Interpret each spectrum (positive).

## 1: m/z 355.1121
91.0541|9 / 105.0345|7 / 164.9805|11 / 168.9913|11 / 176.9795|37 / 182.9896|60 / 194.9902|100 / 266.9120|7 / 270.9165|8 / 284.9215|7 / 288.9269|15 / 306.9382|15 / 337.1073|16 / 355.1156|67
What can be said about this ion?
Tentative composition C18H20NaO6+. Estimated probability 0.78. It comes off at 6.5 min.
Assigned peaks: 355.1156: precursor | 337.1073: C18H18NaO5+ (loss of H2O) | 194.9902: C6H4NaO6+ | 182.9896: C5H4NaO6+ | 105.0345: C7H5O+ | 91.0541: C7H7+

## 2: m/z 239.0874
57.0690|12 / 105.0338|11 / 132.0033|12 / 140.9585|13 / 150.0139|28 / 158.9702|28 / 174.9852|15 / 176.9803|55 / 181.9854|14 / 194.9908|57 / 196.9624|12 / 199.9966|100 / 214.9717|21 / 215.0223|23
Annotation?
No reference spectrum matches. No confident formula. Low-mass fragments fit 57.0690 C4H9+. It comes off at 5.5 min.

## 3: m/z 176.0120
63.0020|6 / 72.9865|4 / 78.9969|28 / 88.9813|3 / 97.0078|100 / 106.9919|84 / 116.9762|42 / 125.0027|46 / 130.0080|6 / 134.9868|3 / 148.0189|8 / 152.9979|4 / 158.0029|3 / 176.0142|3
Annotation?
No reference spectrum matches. Tentative formulas, best first: C4H6N3O3S+ (86% of fragment height). The first would be C4H5N3O3S as [M+H]+. Under C4H6N3O3S+: peaks explained: 148.0189 C3H6N3O2S+, 130.0080 C3H4N3OS+, 116.9762 C2HN2O2S+. It comes off at 0.5 min.

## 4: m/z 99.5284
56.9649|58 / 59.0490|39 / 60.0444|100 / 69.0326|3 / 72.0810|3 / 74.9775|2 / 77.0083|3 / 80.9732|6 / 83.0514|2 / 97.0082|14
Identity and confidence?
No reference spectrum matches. No confident formula. It comes off at 6.4 min.

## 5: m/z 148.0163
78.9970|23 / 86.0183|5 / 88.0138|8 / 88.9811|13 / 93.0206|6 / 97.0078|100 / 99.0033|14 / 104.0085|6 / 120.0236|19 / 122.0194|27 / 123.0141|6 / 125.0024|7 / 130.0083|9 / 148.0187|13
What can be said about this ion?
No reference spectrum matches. Tentative formulas, best first: C3H6N3O2S+ (49% of fragment height). The first would be C3H5N3O2S as [M+H]+. It comes off at 3.2 min.

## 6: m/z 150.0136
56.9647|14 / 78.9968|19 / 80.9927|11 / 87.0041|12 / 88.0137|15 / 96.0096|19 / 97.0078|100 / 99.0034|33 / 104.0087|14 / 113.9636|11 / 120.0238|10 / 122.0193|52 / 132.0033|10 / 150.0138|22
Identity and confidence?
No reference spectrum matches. No confident formula. Neutral losses: CO to 122.0193, CH2O2 to 104.0087. It comes off at 2.1 min.

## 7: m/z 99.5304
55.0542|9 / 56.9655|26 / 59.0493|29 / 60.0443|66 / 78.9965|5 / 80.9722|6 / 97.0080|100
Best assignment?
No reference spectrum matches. No confident formula. It comes off at 0.1 min.

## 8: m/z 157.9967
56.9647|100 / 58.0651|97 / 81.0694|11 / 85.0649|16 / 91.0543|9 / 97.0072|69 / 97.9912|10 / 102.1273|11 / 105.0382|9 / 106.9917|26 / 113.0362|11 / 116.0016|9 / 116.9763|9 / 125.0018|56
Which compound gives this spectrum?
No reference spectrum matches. No confident formula. It comes off at 6.1 min.

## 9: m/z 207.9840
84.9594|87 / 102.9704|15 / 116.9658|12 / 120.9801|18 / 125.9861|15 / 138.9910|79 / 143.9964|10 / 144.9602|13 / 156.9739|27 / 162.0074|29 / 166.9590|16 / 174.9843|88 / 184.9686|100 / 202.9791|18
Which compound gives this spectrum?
Likely inorganic or metal-containing ion. Estimated probability 0.80. It comes off at 2.0 min.

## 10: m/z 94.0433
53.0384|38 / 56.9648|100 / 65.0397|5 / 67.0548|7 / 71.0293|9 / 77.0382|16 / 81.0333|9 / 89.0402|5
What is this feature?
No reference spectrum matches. No confident formula. It comes off at 5.0 min.

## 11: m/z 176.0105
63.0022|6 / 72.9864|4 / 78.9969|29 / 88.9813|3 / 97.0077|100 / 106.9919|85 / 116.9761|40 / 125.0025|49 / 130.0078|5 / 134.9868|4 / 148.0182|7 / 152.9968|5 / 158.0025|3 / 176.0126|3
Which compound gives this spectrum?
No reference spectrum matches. Tentative formulas, best first: C4H6N3O3S+ (92% of fragment height); C5H7NO4P+ (45% of fragment height). The first would be C4H5N3O3S as [M+H]+. Under C4H6N3O3S+: fragment formulas: 148.0182 C3H6N3O2S+, 130.0078 C3H4N3OS+, 116.9761 C2HN2O2S+. It comes off at 3.9 min.

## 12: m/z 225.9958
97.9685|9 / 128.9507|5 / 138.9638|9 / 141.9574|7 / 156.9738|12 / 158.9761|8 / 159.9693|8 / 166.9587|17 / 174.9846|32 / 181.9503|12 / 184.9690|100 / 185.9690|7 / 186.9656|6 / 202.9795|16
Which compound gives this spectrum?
Likely inorganic or metal-containing ion. Estimated probability 0.80. It comes off at 1.9 min.

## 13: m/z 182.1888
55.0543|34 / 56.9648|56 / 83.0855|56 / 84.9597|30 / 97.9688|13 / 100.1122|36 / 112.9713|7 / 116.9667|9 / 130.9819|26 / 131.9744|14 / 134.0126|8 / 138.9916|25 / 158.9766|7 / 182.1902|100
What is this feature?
The ion is C12H24N+. It comes off at 5.4 min.

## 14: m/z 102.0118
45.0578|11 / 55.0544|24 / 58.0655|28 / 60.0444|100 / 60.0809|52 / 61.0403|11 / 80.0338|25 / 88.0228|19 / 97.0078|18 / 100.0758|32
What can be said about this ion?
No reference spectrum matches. No confident formula. It comes off at 2.9 min.

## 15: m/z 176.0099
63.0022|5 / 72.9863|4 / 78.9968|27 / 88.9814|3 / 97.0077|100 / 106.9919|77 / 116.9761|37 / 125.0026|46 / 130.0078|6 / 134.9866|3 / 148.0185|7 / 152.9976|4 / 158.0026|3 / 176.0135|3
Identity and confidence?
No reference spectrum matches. Tentative formulas, best first: C5H7NO4P+ (46% of fragment height). It comes off at 3.5 min.

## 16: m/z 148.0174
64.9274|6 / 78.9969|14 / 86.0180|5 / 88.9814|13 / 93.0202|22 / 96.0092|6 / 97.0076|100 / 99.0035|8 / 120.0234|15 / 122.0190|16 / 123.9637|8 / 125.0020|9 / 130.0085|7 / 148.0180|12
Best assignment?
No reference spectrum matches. Tentative formulas, best first: C3H6N3O2S+ (44% of fragment height). Neutral losses: CO to 120.0234. It comes off at 6.2 min.

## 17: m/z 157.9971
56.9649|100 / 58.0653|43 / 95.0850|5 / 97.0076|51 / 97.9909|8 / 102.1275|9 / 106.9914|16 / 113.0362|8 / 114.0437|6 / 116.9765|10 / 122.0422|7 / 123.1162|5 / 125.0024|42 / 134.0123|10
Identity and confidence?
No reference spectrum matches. No confident formula. It comes off at 5.4 min.

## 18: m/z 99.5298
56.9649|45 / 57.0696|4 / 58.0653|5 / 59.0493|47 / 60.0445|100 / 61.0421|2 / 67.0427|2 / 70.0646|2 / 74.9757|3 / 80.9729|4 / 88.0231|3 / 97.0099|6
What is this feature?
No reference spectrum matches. No confident formula. It comes off at 6.4 min.

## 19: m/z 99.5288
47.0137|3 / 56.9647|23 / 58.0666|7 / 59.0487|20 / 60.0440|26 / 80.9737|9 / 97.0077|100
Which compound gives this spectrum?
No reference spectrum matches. No confident formula. It comes off at 4.0 min.

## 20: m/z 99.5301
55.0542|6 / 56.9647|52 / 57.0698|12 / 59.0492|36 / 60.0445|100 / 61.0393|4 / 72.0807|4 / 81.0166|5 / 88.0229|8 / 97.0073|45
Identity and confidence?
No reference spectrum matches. No confident formula. It comes off at 5.2 min.

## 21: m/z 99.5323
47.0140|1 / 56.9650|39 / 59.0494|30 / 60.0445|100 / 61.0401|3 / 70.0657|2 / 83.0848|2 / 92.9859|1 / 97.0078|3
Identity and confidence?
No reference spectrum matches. No confident formula. It comes off at 7.0 min.

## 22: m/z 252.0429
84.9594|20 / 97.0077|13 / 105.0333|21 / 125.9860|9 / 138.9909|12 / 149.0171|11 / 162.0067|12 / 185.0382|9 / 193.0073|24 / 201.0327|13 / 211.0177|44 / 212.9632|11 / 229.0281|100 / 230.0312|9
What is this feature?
Likely metal adduct ion. Estimated probability 0.55. It comes off at 5.6 min.

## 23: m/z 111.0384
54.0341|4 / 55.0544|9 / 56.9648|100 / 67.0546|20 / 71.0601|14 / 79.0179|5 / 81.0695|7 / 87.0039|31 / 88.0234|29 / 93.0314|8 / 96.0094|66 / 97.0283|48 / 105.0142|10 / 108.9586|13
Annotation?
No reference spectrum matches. No confident formula. It comes off at 5.7 min.

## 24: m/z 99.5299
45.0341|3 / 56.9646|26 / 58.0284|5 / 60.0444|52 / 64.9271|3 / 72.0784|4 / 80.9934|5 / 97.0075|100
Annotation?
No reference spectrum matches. No confident formula. It comes off at 1.3 min.

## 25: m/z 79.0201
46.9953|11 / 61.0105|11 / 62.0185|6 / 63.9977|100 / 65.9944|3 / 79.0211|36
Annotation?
[M+H]+ of C2H6OS, probably Dimethyl sulfoxide, C[S+](C)[O-]. Estimated probability 0.78. It comes off at 0.8 min.
Assigned peaks: 79.0211: precursor | 61.0105: C2H5S+ (loss of H2O) | 46.9953: CH3S+ (loss of CH4O)
Ranked candidates for C2H6OS [M+H]+: Dimethyl sulfoxide, C[S+](C)[O-]: 0.78 | not listed: 0.22

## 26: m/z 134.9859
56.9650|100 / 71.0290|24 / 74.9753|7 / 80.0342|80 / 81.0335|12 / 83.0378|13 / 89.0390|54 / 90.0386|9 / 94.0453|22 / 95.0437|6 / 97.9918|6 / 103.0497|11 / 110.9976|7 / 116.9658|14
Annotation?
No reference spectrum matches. No confident formula. It comes off at 1.8 min.

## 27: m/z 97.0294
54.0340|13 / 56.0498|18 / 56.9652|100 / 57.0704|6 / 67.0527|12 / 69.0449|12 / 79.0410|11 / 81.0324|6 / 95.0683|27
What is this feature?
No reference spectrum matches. No confident formula. It comes off at 6.9 min.

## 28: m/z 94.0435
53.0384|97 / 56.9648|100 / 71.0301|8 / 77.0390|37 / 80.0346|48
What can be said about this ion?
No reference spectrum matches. No confident formula. Low-mass fragments fit 77.0390 C6H5+. It comes off at 5.7 min.

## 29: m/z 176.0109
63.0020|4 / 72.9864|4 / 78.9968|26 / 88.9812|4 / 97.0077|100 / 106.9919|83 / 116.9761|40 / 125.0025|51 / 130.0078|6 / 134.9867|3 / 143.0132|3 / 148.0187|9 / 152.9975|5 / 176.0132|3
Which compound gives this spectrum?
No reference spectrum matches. Tentative formulas, best first: C4H6N3O3S+ (86% of fragment height). The first would be C4H5N3O3S as [M+H]+. Under C4H6N3O3S+: fragments: 148.0187 C3H6N3O2S+, 130.0078 C3H4N3OS+, 116.9761 C2HN2O2S+. It comes off at 6.2 min.

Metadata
Source: Taonia atomaria
Mass spectrometer: LCMS-qTOF
Preparation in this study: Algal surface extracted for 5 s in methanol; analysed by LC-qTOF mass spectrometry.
Extract: methanol, 5 s surface dip
Material: algal surface extract
Project: Taonia atomaria EMPREINTES project
